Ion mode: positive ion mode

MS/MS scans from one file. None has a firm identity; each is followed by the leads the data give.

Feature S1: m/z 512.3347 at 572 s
86.096 67 C5H12N+
104.107 999 C5H14NO+
184.073 799 C5H15NO4P+
494.325 133 C24H49NO7P+ loss of H2O
512.335 425 C24H51NO8P+ (precursor)
-> Tentatively the lipid LPC 16:0;O (C24H50NO8P, [M+H]+). Estimated probability 0.98.

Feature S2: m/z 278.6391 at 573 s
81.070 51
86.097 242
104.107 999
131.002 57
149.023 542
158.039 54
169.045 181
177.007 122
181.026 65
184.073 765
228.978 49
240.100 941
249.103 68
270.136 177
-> No formula scored well. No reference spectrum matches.

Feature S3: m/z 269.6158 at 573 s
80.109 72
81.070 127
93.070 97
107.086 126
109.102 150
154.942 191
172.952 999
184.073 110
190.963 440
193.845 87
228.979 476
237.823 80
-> Reads as inorganic or metal-containing ion. Estimated probability 0.65.

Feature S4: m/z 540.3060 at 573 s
86.096 131 C5H12N+
104.107 979 C5H14NO+
146.982 107 C2H5NaO4P+
184.073 401
481.233 999 C23H39NaO7P+ loss of C3H9N
522.355 59
540.307 84 C26H48NNaO7P+ (precursor)
-> Likely formula C26H48NO7P ([M+Na]+, ion C26H48NNaO7P+). Class: Glycerophospholipids. Estimated probability 0.97.

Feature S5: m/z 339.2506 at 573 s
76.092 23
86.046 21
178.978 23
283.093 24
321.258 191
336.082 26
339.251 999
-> Best ion formula, uncertain: C18H36NaO4+.

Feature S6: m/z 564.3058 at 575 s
86.096 89 C5H12N+
104.107 666 C5H14NO+
146.982 97 C2H5NaO4P+
505.233 999 C25H39NaO7P+ loss of C3H9N
564.305 50 C28H48NNaO7P+ (precursor)
-> Tentatively the lipid LPC 20:5 (C28H48NO7P, [M+Na]+). Estimated probability 0.50.

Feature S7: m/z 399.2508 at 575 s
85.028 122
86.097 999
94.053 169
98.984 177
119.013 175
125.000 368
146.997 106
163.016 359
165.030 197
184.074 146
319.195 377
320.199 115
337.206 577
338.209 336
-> By mass alone: 86.097 C5H12N+, 85.028 C4H5O2+. No formula scored well. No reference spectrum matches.

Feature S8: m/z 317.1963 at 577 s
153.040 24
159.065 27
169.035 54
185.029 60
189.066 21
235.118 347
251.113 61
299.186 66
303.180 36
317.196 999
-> Precursor loses H2O to 299.186. Ranked ion formulas (unconfirmed): C16H29O6+ 0.86; C17H25N4O2+ 0.11. The first would be C16H28O6 as [M+H]+. Assuming C16H29O6+: peaks explained: 303.180 C15H27O6+, 299.186 C16H27O5+, 235.118 C10H19O6+, 159.065 C7H11O4+, 153.040 C4H9O6+. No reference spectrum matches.
